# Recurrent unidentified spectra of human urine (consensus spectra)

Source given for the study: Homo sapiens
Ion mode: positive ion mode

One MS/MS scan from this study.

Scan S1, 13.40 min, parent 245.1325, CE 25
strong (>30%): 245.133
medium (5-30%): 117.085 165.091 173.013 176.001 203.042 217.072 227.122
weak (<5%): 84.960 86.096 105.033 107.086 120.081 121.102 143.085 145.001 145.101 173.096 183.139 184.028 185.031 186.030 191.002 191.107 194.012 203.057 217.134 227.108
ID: Mass differences fit H2O to 227.122. Low-mass fragments fit 121.102 C9H13+, 107.086 C8H11+, 86.096 C5H12N+.
